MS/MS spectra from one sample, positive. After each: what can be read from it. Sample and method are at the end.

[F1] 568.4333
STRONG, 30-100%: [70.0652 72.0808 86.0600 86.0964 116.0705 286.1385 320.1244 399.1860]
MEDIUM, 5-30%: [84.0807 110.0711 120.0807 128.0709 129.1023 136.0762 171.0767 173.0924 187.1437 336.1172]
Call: Small ions: 173.0924 C7H13N2O3+, 171.0767 C7H11N2O3+, 136.0762 C8H10NO+, 129.1023 C6H13N2O+, 128.0709 C6H10NO2+, 120.0807 C8H10N+, 116.0705 C5H10NO2+, 110.0711 C5H8N3+, 86.0964 C5H12N+, 86.0600 C4H8NO+, 84.0807 C5H10N+, 72.0808 C4H10N+, 70.0652 C4H8N+. Possible markers: 136.0762 (tyrosine immonium), 110.0711 (histidine immonium), 86.0964 (leucine or isoleucine immonium). It comes off at 153 s.

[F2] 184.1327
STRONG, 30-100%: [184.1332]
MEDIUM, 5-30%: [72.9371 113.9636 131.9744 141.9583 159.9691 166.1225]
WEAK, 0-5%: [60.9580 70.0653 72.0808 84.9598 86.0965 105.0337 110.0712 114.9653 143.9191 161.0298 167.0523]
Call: Ion formula C10H18NO2+; adduct and structure open. It comes off at 153 s.

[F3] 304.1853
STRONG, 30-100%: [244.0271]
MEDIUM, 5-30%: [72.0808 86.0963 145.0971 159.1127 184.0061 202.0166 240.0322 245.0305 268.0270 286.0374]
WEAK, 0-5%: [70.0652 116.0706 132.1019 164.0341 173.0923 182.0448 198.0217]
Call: Tentative composition C13H26N3O5+. A better scan would help confirm this. Some main peaks are unassigned, so the spectrum may be mixed. It comes off at 154 s.

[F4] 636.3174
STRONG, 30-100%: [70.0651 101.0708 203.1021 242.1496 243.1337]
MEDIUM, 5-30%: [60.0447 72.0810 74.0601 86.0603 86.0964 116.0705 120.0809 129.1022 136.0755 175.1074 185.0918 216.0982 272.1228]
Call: Small ions: 136.0755 C8H10NO+, 129.1022 C6H13N2O+, 120.0809 C8H10N+, 116.0705 C5H10NO2+, 101.0708 C4H9N2O+, 86.0964 C5H12N+, 86.0603 C4H8NO+, 74.0601 C3H8NO+, 72.0810 C4H10N+, 70.0651 C4H8N+, 60.0447 C2H6NO+. Possible markers: 86.0964 (leucine or isoleucine immonium), 70.0651 (proline immonium). It comes off at 154 s.

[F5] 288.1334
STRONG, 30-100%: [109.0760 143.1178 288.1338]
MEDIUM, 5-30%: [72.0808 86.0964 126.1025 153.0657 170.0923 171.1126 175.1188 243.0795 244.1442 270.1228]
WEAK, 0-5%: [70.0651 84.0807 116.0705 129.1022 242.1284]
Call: Tentative composition C15H18N3O3+. A better scan would help confirm this. Confidence 0.60. It comes off at 155 s.
Annotated peaks: 288.1338 C15H18N3O3+ (precursor) | 270.1228 C15H16N3O2+ (loss of H2O) | 244.1442 C14H18N3O+ (loss of CO2) | 242.1284 C14H16N3O+ (loss of CH2O2) | 170.0923 C7H12N3O2+ (loss of C8H6O) | 153.0657 C7H9N2O2+ (loss of C8H9NO) | 129.1022 C6H13N2O+ (loss of C9H5NO2) | 126.1025 C6H12N3+ (loss of C9H6O3) | 116.0705 C5H10NO2+ (loss of C10H8N2O) | 109.0760 C6H9N2+ (loss of C9H9NO3) | 86.0964 C5H12N+ | 84.0807 C5H10N+ | 72.0808 C4H10N+ | 70.0651 C4H8N+

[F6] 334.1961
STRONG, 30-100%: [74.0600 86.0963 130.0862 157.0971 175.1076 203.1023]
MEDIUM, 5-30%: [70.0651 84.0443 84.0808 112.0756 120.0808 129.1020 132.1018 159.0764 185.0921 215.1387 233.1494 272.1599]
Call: [M+H]+ of C14H27N3O6; a weak lead is Thr-Thr-Leu, CC(C)CC(NC(=O)C(NC(=O)C(N)C(C)O)C(C)O)C(=O)O or something close to it. Confidence 0.50. It comes off at 159 s.
Annotated peaks: 272.1599 C12H22N3O4+ (loss of C2H6O2) | 233.1494 C10H21N2O4+ (loss of C4H7NO2) | 215.1387 C10H19N2O3+ (loss of C4H9NO3) | 203.1023 C8H15N2O4+ (loss of C6H13NO2) | 185.0921 C8H13N2O3+ (loss of C6H15NO3) | 175.1076 C7H15N2O3+ (loss of C7H13NO3) | 159.0764 C6H11N2O3+ (loss of C8H17NO3) | 157.0971 C7H13N2O2+ (loss of C7H15NO4) | 132.1018 C6H14NO2+ | 130.0862 C6H12NO2+ | 129.1020 C6H13N2O+ | 120.0808 C8H10N+ | 112.0756 C6H10NO+ | 86.0963 C5H12N+ | 84.0808 C5H10N+ | 84.0443 C4H6NO+ | 74.0600 C3H8NO+ | 70.0651 C4H8N+
Structure candidates for C14H27N3O6 [M+H]+, most likely first: Thr-Thr-Leu, CC(C)CC(NC(=O)C(NC(=O)C(N)C(C)O)C(C)O)C(=O)O (0.18) | Thr-Thr-Ile, CCC(C)C(NC(=O)C(NC(=O)C(N)C(C)O)C(C)O)C(=O)O (0.07) | something else (0.75)

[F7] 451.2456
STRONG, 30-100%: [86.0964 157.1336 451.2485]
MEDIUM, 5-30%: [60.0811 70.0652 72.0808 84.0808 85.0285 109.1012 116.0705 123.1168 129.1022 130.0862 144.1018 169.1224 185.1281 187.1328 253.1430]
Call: Ranked ion formulas (unconfirmed): C20H39N2O7S+ (100% of fragment height). Small ions: 169.1224 C10H17O2+, 157.1336 C8H17N2O+, 144.1018 C7H14NO2+, 130.0862 C6H12NO2+, 129.1022 C6H13N2O+, 123.1168 C9H15+, 116.0705 C5H10NO2+, 109.1012 C8H13+, 86.0964 C5H12N+, 85.0285 C4H5O2+, 84.0808 C5H10N+, 72.0808 C4H10N+, 70.0652 C4H8N+, 60.0811 C3H10N+. Possible markers: 86.0964 (leucine or isoleucine immonium), 85.0285 (the acylcarnitine marker), 70.0652 (proline immonium). It comes off at 163 s.

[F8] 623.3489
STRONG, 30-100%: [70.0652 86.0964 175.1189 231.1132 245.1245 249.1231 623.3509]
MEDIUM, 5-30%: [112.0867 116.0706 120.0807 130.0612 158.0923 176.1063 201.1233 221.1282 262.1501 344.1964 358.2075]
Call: Ion C28H47N8O8+, likely [M+H]+ of C28H46N8O8; structure open. Confidence 0.79. It comes off at 164 s.
Annotated peaks: 623.3509 C28H47N8O8+ (precursor) | 358.2075 C15H28N5O5+ | 344.1964 C19H26N3O3+ | 262.1501 C9H20N5O4+ | 249.1231 C13H17N2O3+ | 245.1245 C9H17N4O4+ | 231.1132 C13H15N2O2+ | 221.1282 C12H17N2O2+ | 201.1233 C9H17N2O3+ | 176.1063 C11H14NO+ | 175.1189 C6H15N4O2+ | 158.0923 C6H12N3O2+ | 130.0612 C4H8N3O2+ | 120.0807 C8H10N+ | 116.0706 C5H10NO2+ | 112.0867 C5H10N3+ | 86.0964 C5H12N+ | 70.0652 C4H8N+
Structure candidates for C28H46N8O8 [M+H]+, most likely first: CCC(C)C(NC(=O)C(NC(=O)C(N)Cc1ccccc1)C(C)O)C(=O)NC(CO)C(=O)NC(CCCN=C(N)N)C(=O)O (0.15) | something else (0.85)

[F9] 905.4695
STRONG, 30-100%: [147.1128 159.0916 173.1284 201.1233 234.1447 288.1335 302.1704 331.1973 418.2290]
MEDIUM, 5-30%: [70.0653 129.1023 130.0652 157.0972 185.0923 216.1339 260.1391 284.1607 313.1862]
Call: Small ions: 173.1284 C8H17N2O2+, 159.0916 C10H11N2+, 157.0972 C7H13N2O2+, 147.1128 C6H15N2O2+, 130.0652 C9H8N+, 129.1023 C6H13N2O+, 70.0653 C4H8N+. Possible markers: 159.0916 (tryptophan immonium), 70.0653 (proline immonium). It comes off at 167 s.

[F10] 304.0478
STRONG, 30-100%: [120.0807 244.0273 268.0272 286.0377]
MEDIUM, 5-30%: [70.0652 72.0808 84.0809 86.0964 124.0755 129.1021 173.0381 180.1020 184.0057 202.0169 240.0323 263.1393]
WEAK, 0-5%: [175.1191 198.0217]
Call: Tentative composition C11H14NO7S+. A better scan would help confirm this. Confidence 0.65. It comes off at 167 s.
Annotated peaks: 286.0377 C11H12NO6S+ (loss of H2O) | 268.0272 C11H10NO5S+ (loss of 2 H2O) | 244.0273 C9H10NO5S+ (loss of C2H4O2) | 240.0323 C10H10NO4S+ (loss of CH2O2 + H2O) | 202.0169 C7H8NO4S+ (loss of C4H6O3) | 198.0217 C8H8NO3S+ (loss of C3H6O4) | 184.0057 C7H6NO3S+ (loss of C4H8O4) | 180.1020 C10H14NO2+ (loss of CO5S) | 124.0755 C7H10NO+ (loss of C4H4O6S) | 120.0807 C8H10N+ (loss of C3H4O7S) | 84.0809 C5H10N+ | 72.0808 C4H10N+ | 70.0652 C4H8N+

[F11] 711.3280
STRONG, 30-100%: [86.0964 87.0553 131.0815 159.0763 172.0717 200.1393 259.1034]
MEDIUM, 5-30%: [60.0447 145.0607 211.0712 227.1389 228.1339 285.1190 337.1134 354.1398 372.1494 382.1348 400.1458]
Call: Small ions: 172.0717 C6H10N3O3+, 159.0763 C6H11N2O3+, 145.0607 C5H9N2O3+, 131.0815 C5H11N2O2+, 87.0553 C3H7N2O+, 86.0964 C5H12N+, 60.0447 C2H6NO+. Possible markers: 86.0964 (leucine or isoleucine immonium). It comes off at 170 s.

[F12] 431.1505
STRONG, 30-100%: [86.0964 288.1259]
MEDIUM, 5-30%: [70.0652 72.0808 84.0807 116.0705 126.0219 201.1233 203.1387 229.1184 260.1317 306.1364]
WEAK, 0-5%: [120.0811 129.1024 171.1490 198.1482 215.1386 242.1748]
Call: Small ions: 116.0705 C5H10NO2+, 86.0964 C5H12N+, 84.0807 C5H10N+, 72.0808 C4H10N+, 70.0652 C4H8N+. Possible markers: 86.0964 (leucine or isoleucine immonium). It comes off at 170 s.

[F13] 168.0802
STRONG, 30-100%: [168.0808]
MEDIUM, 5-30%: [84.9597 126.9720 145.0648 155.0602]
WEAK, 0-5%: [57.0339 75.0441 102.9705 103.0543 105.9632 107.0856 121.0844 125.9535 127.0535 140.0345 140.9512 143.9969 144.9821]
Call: Small ions: 103.0543 C8H7+, 75.0441 C3H7O2+. It comes off at 172 s.

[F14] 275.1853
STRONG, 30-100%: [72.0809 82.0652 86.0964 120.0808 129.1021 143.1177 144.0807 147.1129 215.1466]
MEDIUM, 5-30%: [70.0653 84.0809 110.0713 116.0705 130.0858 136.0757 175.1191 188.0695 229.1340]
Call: Ranked ion formulas (unconfirmed): C15H23N4O+ (75% of fragment height). Small ions: 144.0807 C10H10N+, 143.1177 C7H15N2O+, 136.0757 C8H10NO+, 129.1021 C6H13N2O+, 120.0808 C8H10N+, 110.0713 C5H8N3+, 86.0964 C5H12N+, 84.0809 C5H10N+, 82.0652 C5H8N+, 72.0809 C4H10N+, 70.0653 C4H8N+. Possible markers: 120.0808 (phenylalanine immonium), 86.0964 (leucine or isoleucine immonium), 84.0809 (lysine or pipecolate immonium). It comes off at 173 s.

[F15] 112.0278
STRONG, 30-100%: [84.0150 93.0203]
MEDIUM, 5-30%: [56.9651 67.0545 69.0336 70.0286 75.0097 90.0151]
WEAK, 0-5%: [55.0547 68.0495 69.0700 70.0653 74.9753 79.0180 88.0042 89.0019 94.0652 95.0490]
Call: Small ions: 70.0286 C3H4NO+. It comes off at 175 s.

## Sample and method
Sample origin: Panthera tigris
Instrument: Q Exactive
Extract: 50% methanol
Method: LC-MS/MS, Q Exactive, DDA
Material: feces
Project: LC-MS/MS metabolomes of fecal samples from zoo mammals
Tags: Feces
